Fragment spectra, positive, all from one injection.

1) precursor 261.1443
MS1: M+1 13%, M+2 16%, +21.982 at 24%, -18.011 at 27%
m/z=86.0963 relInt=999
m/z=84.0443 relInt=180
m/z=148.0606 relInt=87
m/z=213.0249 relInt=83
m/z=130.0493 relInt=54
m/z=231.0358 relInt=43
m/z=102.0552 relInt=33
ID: [M+H]+ of C11H20N2O5; probably Leu-Glu, CC(C)CC(N)C(=O)NC(CCC(=O)O)C(=O)O or a near isomer. Likely class: Carboxylic acids and derivatives. (p = 0.88). RT = 8.5 min CE 50.
Ranked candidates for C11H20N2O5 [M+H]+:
- Leu-Glu, CC(C)CC(N)C(=O)NC(CCC(=O)O)C(=O)O 0.88
- none of these 0.12
Peak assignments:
- 84.0443 C4H6NO+
- 86.0963 C5H12N+
- 130.0493 C5H8NO3+
- 148.0606 C5H10NO4+

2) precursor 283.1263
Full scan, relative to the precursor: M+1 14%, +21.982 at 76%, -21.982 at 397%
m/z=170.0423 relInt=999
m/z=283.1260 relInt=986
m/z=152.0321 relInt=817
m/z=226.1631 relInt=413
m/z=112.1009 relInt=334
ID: C11H20N2NaO5+; most likely C11H20N2O5 as [M+Na]+. No structure assigned. Likely class: Carboxylic acids and derivatives. (p = 0.76). RT = 8.5 min CE 50.
Ranked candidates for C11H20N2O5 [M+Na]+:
- gamma-Glutamylleucine, CC(C)CC(NC(=O)CCC(N)C(=O)O)C(=O)O 0.14
- Leu-Glu, CC(C)CC(N)C(=O)NC(CCC(=O)O)C(=O)O 0.04
- 2-(3-methylbutylcarbamoylamino)pentanedioic acid, CC(C)CCNC(=O)NC(CCC(=O)O)C(=O)O 0.03
- 2-(pentylcarbamoylamino)pentanedioic acid, CCCCCNC(=O)NC(CCC(=O)O)C(=O)O 0.03
- none of these 0.76
Peak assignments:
- 152.0321 C5H7NNaO3+
- 170.0423 C5H9NNaO4+
- 283.1260 precursor

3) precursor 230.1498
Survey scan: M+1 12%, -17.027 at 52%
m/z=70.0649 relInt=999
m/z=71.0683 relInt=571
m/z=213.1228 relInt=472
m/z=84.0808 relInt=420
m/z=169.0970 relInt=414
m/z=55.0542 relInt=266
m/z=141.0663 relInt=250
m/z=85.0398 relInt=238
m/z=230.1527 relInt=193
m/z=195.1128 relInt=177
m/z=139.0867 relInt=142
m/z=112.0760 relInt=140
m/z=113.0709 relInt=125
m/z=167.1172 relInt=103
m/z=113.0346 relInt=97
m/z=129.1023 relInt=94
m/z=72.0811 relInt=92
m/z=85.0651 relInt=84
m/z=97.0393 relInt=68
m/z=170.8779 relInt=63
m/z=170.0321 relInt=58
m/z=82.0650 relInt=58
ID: Ion formula probably C10H20N3O3+. (p = 0.52). RT = 8.5 min CE 50.
Peak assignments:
- 55.0542 C4H7+
- 70.0649 C4H8N+
- 72.0811 C4H10N+
- 82.0650 C5H8N+
- 84.0808 C5H10N+
- 85.0398 C3H5N2O+
- 85.0651 C5H9O+
- 97.0393 C4H5N2O+
- 112.0760 C6H10NO+
- 113.0346 C4H5N2O2+
- 113.0709 C5H9N2O+
- 129.1023 C6H13N2O+
- 139.0867 C7H11N2O+
- 141.0663 C6H9N2O2+
- 167.1172 C9H15N2O+
- 169.0970 C8H13N2O2+
- 195.1128 C10H15N2O2+
- 213.1228 C10H17N2O3+

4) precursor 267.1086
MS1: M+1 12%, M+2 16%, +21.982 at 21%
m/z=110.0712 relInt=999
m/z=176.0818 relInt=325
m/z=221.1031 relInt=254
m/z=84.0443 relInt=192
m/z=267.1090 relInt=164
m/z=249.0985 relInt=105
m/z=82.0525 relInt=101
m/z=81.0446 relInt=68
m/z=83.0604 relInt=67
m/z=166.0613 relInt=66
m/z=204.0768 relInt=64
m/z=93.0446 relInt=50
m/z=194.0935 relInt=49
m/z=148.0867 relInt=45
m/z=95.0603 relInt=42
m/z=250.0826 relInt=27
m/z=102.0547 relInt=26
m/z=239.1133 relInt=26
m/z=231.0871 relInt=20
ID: [M+H]+ of C11H14N4O4; a weak lead is O=C1CCC(C(=O)NC(Cc2cnc[nH]2)C(=O)O)N1 or something close to it. Likely class: Carboxylic acids and derivatives. (p = 0.52). RT = 8.5 min CE 50.
Ranked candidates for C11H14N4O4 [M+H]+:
- O=C1CCC(C(=O)NC(Cc2cnc[nH]2)C(=O)O)N1 0.36
- none of these 0.64
Peak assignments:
- 81.0446 C4H5N2+
- 83.0604 C4H7N2+
- 84.0443 C4H6NO+
- 93.0446 C5H5N2+
- 95.0603 C5H7N2+
- 110.0712 C5H8N3+
- 148.0867 C8H10N3+
- 166.0613 C7H8N3O2+
- 176.0818 C9H10N3O+
- 204.0768 C10H10N3O2+
- 221.1031 C10H13N4O2+
- 249.0985 C11H13N4O3+
- 267.1090 precursor

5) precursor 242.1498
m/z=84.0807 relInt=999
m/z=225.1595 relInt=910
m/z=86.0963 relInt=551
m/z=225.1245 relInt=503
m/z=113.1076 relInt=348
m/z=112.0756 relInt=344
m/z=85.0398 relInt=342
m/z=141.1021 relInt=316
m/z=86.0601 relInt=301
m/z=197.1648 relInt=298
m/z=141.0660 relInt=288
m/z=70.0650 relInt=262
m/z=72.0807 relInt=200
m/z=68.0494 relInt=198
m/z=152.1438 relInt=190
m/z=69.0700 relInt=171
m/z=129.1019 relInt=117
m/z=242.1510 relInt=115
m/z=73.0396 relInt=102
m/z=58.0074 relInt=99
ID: [M+H]+ of C11H19N3O3; a weak lead is CC(C)CC1NC(=O)C(CCC(N)=O)NC1=O or something close to it. (p = 0.51) The spectrum may be mixed. RT = 8.5 min CE 50.
Ranked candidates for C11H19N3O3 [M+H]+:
- CC(C)CC1NC(=O)C(CCC(N)=O)NC1=O 0.39
- NCCCCC1NC(=O)C2CC(O)CN2C1=O (in silico) 0.03
- none of these 0.58
Peak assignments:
- 68.0494 C4H6N+
- 69.0700 C5H9+
- 70.0650 C4H8N+
- 72.0807 C4H10N+
- 73.0396 C2H5N2O+
- 84.0807 C5H10N+
- 85.0398 C3H5N2O+
- 86.0601 C4H8NO+
- 86.0963 C5H12N+
- 112.0756 C6H10NO+
- 113.1076 C6H13N2+
- 129.1019 C6H13N2O+
- 141.0660 C6H9N2O2+
- 141.1021 C7H13N2O+
- 152.1438 C10H18N+
- 242.1510 precursor

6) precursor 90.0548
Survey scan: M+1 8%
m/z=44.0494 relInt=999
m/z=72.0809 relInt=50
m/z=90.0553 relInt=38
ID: C3H8NO2+; most likely C3H7NO2 as [M+H]+. No structure assigned. (p = 0.76). RT = 8.5 min CE 50.
Ranked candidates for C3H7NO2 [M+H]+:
- Alanine, CC(N)C(=O)O 0.17
- Sarcosine, CNCC(=O)O 0.03
- none of these 0.80
Peak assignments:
- 44.0494 C2H6N+
- 90.0553 precursor

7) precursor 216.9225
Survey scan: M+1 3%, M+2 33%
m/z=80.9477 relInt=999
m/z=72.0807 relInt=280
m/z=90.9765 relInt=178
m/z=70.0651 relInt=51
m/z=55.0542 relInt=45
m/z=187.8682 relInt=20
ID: Likely salt cluster ion: C2O2ClF3Na3+. (p = 0.97). RT = 8.5 min CE 50.

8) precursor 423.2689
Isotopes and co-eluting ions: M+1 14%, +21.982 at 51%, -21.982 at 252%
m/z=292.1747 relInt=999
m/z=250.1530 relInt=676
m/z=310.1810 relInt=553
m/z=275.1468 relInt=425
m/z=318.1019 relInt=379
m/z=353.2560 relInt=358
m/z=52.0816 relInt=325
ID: C18H36N6NaO4+; most likely C18H36N6O4 as [M+Na]+. No structure assigned. A better scan would help confirm this. (p = 0.88). RT = 8.5 min CE 50.
Peak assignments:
- 250.1530 C11H21N3NaO2+
- 292.1747 C12H23N5NaO2+

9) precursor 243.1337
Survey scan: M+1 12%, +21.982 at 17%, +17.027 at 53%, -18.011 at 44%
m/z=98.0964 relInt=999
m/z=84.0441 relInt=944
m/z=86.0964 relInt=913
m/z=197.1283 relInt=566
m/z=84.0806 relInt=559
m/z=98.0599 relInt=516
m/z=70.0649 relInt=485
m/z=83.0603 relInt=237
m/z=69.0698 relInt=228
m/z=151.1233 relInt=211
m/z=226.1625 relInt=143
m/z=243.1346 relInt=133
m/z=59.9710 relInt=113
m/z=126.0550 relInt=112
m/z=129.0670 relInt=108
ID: C11H19N2O4+; most likely C11H18N2O4 as [M+H]+. No structure assigned. A better scan would help confirm this. (p = 0.75). RT = 8.5 min CE 50.
Peak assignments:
- 69.0698 C5H9+
- 70.0649 C4H8N+
- 83.0603 C4H7N2+
- 84.0441 C4H6NO+
- 84.0806 C5H10N+
- 86.0964 C5H12N+
- 98.0599 C5H8NO+
- 98.0964 C6H12N+
- 126.0550 C6H8NO2+
- 151.1233 C9H15N2+
- 197.1283 C10H17N2O2+
- 243.1346 precursor

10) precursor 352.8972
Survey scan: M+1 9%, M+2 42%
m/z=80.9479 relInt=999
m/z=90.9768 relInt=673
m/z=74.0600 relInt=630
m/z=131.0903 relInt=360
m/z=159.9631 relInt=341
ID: Reads as inorganic or metal-containing ion. (p = 0.65). RT = 8.5 min CE 50.

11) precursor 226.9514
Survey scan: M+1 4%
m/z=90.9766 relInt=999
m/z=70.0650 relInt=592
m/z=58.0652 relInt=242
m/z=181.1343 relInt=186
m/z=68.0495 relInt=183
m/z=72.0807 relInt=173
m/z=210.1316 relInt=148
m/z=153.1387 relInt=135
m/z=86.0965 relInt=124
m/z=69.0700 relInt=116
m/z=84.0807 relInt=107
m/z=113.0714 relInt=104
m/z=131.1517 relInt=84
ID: Likely salt cluster ion: C3H3O6Na4+. A better scan would help confirm this. (p = 0.95). RT = 8.5 min CE 50.

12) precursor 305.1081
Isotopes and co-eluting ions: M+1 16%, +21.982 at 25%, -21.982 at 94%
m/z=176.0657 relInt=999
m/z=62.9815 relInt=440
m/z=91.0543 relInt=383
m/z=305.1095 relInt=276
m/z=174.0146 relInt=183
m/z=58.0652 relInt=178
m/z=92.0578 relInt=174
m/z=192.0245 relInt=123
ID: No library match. Formula: undetermined. Mass differences fit C5H7NO3 to 176.0657. Small ions: 91.0543 C7H7+, 58.0652 C3H8N+. RT = 8.5 min CE 50.

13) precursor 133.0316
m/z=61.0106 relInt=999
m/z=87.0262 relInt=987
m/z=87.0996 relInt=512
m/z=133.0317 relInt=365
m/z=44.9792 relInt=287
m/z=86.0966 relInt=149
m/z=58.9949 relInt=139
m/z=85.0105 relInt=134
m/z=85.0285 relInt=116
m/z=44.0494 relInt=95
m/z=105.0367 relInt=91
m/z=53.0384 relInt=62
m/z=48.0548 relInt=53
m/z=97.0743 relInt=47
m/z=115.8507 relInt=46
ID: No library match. Formula: undetermined. Mass differences fit CH2O2 to 87.0262. Small ions: 85.0285 C4H5O2+, 53.0384 C4H5+. The spectrum may be mixed. RT = 8.5 min CE 50.

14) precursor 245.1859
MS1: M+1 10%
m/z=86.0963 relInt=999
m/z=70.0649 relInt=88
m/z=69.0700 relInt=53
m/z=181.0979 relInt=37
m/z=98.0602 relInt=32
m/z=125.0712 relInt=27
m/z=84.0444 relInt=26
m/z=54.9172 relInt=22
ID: [M+H]+ of C12H24N2O3; a weak lead is H-Leu-Ile-OH, CCC(C)C(NC(=O)C(N)CC(C)C)C(=O)O or something close to it. (p = 0.57). RT = 8.5 min CE 50.
Peak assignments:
- 69.0700 C5H9+
- 70.0649 C4H8N+
- 86.0963 C5H12N+

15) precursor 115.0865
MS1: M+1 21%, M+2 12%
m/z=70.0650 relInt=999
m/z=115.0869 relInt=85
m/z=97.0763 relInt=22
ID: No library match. Formula: undetermined. Mass differences fit CH3NO to 70.0650. Small ions: 70.0650 C4H8N+. RT = 8.5 min CE 50.

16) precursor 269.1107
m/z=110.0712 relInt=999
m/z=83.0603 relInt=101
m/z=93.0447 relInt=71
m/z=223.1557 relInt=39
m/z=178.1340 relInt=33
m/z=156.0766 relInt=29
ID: Ion formula C10H18N2NaO5+; adduct and structure open. This ion alone may not settle the call. The spectrum may be mixed. RT = 8.5 min CE 50.

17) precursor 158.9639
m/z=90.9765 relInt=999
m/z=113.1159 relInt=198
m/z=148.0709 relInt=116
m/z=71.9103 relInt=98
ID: Reads as inorganic or metal-containing ion. (p = 0.65). RT = 8.5 min CE 50.

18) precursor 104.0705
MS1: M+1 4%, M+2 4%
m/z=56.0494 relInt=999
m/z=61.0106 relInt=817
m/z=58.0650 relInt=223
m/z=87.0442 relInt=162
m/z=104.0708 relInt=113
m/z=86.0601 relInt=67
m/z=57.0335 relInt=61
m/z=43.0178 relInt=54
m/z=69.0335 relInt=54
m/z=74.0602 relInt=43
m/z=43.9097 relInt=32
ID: C4H10NO2+; most likely C4H9NO2 as [M+H]+. No structure assigned. (p = 0.86). RT = 8.5 min CE 50.
Ranked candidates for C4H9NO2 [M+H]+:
- (3-aminooxetan-3-yl)methanol, NC1(CO)COC1 0.11
- none of these 0.89
Peak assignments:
- 43.0178 C2H3O+
- 56.0494 C3H6N+
- 57.0335 C3H5O+
- 58.0650 C3H8N+
- 69.0335 C4H5O+
- 74.0602 C3H8NO+
- 86.0601 C4H8NO+
- 87.0442 C4H7O2+
- 104.0708 precursor

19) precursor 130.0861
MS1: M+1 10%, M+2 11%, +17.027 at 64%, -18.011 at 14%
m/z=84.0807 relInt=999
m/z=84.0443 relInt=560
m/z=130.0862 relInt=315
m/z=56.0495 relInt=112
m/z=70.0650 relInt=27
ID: Tentatively Pipecolic acid, O=C(O)C1CCCCN1 (C6H11NO2, [M+H]+). Likely class: Carboxylic acids and derivatives. (p = 0.70). RT = 8.5 min CE 50.
Ranked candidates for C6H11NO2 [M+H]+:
- Pipecolic acid, O=C(O)C1CCCCN1 0.70
- none of these 0.30
Peak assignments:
- 56.0495 C3H6N+
- 84.0443 C4H6NO+
- 84.0807 C5H10N+
- 130.0862 precursor

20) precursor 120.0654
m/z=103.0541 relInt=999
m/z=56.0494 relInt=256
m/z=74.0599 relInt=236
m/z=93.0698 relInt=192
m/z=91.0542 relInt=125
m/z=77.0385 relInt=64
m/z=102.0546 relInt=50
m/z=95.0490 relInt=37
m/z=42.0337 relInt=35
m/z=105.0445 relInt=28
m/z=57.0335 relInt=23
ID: Ion formula C4H10NO3+; adduct and structure open. The spectrum may be mixed. RT = 8.5 min CE 50.

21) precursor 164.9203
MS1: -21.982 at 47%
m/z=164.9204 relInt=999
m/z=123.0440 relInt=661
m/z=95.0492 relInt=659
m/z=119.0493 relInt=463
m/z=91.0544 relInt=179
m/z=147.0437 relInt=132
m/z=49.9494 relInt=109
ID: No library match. Formula: undetermined. RT = 8.5 min CE 50.

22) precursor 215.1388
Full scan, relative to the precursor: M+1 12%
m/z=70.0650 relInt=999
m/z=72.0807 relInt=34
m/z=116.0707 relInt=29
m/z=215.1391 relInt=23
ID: [M+H]+ of C10H18N2O3; probably H-Pro-Val-OH, CC(C)C(NC(=O)C1CCCN1)C(=O)O or a near isomer. (p = 0.78). RT = 8.5 min CE 50.
Ranked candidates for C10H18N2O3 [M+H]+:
- H-Pro-Val-OH, CC(C)C(NC(=O)C1CCCN1)C(=O)O 0.78
- none of these 0.22
Peak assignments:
- 70.0650 C4H8N+
- 215.1391 precursor

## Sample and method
Mass spectrometer: Thermo Orbitrap Exploris 240
Run type: pooled QC
Sample metadata: material: Bacterial cells
Project: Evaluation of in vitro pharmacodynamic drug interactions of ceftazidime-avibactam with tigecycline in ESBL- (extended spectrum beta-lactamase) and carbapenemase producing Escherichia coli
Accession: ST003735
